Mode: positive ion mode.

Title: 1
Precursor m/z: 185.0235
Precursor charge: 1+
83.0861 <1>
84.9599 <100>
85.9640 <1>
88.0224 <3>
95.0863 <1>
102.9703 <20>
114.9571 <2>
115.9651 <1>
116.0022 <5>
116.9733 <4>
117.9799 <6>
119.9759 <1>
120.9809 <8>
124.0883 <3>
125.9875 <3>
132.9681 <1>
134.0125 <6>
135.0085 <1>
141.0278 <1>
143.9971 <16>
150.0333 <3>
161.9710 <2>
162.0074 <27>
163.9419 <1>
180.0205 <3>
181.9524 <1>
Reads as calcium adduct ion (CaC5H9N2O3+). Confidence 0.93. It comes off at 4.5 min.

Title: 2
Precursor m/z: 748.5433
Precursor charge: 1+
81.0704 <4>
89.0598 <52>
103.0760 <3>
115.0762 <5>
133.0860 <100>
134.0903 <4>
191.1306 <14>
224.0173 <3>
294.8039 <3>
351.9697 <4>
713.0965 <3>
Tentative composition C36H78NO14+. Likely class: Organooxygen compounds. Confidence 0.53. It comes off at 4.5 min.
Peak assignments: m/z 191.1306 C12H17NO+•; m/z 133.0860 C6H13O3+; m/z 115.0762 C6H11O2+; m/z 89.0598 C4H9O2+

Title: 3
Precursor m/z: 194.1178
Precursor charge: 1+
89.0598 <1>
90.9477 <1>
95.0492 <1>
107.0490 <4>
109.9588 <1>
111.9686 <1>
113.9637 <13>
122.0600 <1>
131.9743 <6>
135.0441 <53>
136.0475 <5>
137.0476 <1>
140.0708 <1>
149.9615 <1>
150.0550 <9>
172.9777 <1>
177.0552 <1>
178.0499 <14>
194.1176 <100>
Ion C11H16NO2+, likely [M+H]+ of C11H15NO2; structure open. Confidence 0.74. It comes off at 4.5 min.
Peak assignments: m/z 194.1176 C11H16NO2+ precursor; m/z 150.0550 C8H8NO2+ (C3H8 lost); m/z 135.0441 C8H7O2+ (C3H9N lost); m/z 107.0490 C7H7O+ (C4H9NO lost)

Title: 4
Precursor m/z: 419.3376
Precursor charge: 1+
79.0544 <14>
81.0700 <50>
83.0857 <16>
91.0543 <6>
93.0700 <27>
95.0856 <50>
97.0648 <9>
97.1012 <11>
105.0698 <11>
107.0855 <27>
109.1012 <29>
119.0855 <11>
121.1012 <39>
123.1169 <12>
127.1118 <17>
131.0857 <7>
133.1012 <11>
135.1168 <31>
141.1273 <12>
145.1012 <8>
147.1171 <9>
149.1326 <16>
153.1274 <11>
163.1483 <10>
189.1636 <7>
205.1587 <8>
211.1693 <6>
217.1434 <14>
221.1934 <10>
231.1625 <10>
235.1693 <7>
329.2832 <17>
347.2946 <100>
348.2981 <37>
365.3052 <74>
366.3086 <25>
Losses from the precursor: 3 H2O to 365.3052. Fragments with one fitting formula: 163.1483 C12H19+, 149.1326 C11H17+, 147.1171 C11H15+, 145.1012 C11H13+, 135.1168 C10H15+, 133.1012 C10H13+, 131.0857 C10H11+, 123.1169 C9H15+, 121.1012 C9H13+, 119.0855 C9H11+, 109.1012 C8H13+, 107.0855 C8H11+, 105.0698 C8H9+, 97.1012 C7H13+, 95.0856 C7H11+, 93.0700 C7H9+, 91.0543 C7H7+, 83.0857 C6H11+, 81.0700 C6H9+, 79.0544 C6H7+. Candidate ion formulas, none certain: C23H47O6+ 0.39. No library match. It comes off at 4.5 min.

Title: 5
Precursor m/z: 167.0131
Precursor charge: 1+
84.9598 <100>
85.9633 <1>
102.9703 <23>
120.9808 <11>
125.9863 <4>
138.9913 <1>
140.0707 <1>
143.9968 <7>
Reads as calcium adduct ion (CaC5H7N2O2+). Confidence 0.89. It comes off at 4.5 min.

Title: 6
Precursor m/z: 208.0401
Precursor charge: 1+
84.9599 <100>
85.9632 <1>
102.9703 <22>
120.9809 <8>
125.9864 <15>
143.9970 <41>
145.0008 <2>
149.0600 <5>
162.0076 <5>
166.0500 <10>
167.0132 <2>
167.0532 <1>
Reads as calcium adduct ion (CaC7H10N3O2+). Confidence 0.80. It comes off at 4.6 min.

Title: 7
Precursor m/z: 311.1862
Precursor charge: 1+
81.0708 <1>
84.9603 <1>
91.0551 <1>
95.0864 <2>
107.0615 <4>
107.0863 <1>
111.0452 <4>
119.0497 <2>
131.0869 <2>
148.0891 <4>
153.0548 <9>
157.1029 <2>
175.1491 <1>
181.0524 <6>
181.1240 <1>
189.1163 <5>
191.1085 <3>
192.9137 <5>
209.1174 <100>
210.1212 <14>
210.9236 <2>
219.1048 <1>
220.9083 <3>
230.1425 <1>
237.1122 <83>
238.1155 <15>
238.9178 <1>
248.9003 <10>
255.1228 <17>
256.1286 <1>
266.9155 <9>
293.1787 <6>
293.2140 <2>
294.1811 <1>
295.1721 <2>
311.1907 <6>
Tentative composition C17H27O5+. Confidence 0.58. It comes off at 4.6 min.
Peak assignments: m/z 255.1228 C13H19O5+ (C4H8 lost); m/z 237.1122 C13H17O4+ (C4H10O lost); m/z 209.1174 C12H17O3+; m/z 153.0548 C8H9O3+; m/z 111.0452 C6H7O2+

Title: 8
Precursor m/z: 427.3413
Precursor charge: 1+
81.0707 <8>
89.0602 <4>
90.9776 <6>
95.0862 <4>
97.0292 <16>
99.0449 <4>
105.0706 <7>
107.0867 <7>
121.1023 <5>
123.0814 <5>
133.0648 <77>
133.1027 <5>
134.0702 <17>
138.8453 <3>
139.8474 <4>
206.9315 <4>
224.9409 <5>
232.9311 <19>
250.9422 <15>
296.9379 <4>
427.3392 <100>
Candidate ion formulas, none certain: C25H47O5+ 0.54. The first would be C25H46O5 as [M+H]+. Assuming C25H47O5+: peaks explained: 133.0648 C9H9O+, 123.0814 C8H11O+, 121.1023 C9H13+, 107.0867 C8H11+, 105.0706 C8H9+, 99.0449 C5H7O2+, 97.0292 C5H5O2+, 95.0862 C7H11+, 81.0707 C6H9+. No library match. It comes off at 4.6 min.

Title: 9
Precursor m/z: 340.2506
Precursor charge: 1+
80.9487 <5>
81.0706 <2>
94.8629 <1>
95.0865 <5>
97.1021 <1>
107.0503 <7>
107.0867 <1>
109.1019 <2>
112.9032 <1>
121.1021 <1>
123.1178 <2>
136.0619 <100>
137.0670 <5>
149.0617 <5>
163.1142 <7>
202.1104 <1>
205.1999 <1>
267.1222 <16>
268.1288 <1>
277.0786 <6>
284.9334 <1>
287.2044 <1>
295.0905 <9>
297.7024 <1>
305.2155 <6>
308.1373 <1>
Fragments with one fitting formula: 107.0503 C7H7O+, 95.0865 C7H11+. No confident formula. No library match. It comes off at 4.6 min.

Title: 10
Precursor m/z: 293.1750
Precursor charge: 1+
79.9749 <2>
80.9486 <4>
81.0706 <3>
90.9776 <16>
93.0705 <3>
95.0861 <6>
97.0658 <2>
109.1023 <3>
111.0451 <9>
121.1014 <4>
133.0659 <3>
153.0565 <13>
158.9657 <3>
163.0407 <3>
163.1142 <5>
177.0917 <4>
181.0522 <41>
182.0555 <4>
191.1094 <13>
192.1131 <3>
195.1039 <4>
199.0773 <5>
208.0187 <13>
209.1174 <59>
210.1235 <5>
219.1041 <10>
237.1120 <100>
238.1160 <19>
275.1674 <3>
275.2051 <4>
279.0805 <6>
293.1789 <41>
Tentative composition C17H25O4+. Confidence 0.62. It comes off at 4.6 min.
Peak assignments: m/z 237.1120 C13H17O4+ (C4H8 lost); m/z 209.1174 C12H17O3+ (C5H8O lost); m/z 177.0917 C11H13O2+; m/z 111.0451 C6H7O2+; m/z 95.0861 C7H11+

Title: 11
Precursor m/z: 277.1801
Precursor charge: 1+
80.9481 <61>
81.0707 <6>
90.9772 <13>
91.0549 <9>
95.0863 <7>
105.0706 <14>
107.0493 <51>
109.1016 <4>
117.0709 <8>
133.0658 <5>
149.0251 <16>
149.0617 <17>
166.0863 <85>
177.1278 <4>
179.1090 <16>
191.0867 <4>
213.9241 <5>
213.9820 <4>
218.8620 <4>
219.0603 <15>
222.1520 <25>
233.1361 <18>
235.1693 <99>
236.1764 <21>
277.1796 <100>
Composition C17H25O3+; not identified further. A better scan would help confirm this. It comes off at 4.6 min.

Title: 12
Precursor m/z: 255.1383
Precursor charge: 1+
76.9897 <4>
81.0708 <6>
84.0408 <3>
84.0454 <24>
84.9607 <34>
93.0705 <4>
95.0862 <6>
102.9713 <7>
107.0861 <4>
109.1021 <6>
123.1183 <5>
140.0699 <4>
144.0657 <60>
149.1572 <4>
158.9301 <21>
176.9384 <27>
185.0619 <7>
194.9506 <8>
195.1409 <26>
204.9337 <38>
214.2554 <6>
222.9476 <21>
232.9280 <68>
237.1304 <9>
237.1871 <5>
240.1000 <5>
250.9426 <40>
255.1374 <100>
Tentative composition C17H19O2+. A better scan would help confirm this. Much of the strong signal is not assigned to this ion. It comes off at 4.7 min.

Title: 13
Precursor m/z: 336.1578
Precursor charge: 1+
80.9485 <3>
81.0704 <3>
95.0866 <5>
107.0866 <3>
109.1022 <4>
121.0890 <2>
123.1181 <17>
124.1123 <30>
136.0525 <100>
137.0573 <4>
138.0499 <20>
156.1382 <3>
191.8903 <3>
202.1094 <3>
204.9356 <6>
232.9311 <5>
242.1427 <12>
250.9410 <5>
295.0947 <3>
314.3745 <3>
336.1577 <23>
Fragments with one fitting formula: 124.1123 C8H14N+, 123.1181 C9H15+. No confident formula. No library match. It comes off at 4.7 min.

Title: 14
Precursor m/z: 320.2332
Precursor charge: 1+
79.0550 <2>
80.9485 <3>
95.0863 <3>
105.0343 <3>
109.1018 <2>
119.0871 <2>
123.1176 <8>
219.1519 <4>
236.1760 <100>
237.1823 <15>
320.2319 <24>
Candidate ion formulas, none certain: C18H30N3O2+ 0.60. The first would be C18H29N3O2 as [M+H]+. Assuming C18H30N3O2+: assigned ions: 236.1760 C13H22N3O+, 123.1176 C9H15+. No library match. It comes off at 4.7 min.

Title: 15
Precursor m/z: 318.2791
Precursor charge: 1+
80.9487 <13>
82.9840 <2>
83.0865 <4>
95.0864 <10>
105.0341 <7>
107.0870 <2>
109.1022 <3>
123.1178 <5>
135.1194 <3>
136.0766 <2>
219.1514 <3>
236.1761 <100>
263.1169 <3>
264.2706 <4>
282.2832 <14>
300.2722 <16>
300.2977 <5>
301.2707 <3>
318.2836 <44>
Tentative composition C21H36NO+. Much of the strong signal is not assigned to this ion. It comes off at 4.7 min.

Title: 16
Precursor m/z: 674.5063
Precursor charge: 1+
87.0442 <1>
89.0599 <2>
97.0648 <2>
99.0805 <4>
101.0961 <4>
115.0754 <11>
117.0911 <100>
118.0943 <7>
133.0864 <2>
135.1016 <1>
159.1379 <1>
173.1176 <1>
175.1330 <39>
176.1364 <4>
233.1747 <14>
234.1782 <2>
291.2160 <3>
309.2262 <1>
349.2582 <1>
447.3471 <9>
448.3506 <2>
Likely PPG (11), CC(O)COC(C)COC(C)COC(C)COC(C)COC(C)COC(C)COC(C)COC(C)COC(C)COC(C)CO (C33H68O12, [M+NH4]+). Likely class: Organooxygen compounds. Confidence 0.71. It comes off at 4.7 min.
Structure candidates for C33H68O12 [M+NH4]+, most likely first: PPG (11), CC(O)COC(C)COC(C)COC(C)COC(C)COC(C)COC(C)COC(C)COC(C)COC(C)COC(C)CO: 71%; not listed: 29%
Peak assignments: m/z 233.1747 C12H25O4+; m/z 175.1330 C9H19O3+; m/z 117.0911 C6H13O2+; m/z 115.0754 C6H11O2+; m/z 99.0805 C6H11O+

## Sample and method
Organism or sample type: Zea mays
Acquired on: Q-Exactive
Preparation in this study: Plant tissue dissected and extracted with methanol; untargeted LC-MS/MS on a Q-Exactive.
Treatment: untreated control
Material: corn plant tissue
Extract: methanol
Dataset: Corn-Bacillus Interaction V
MassIVE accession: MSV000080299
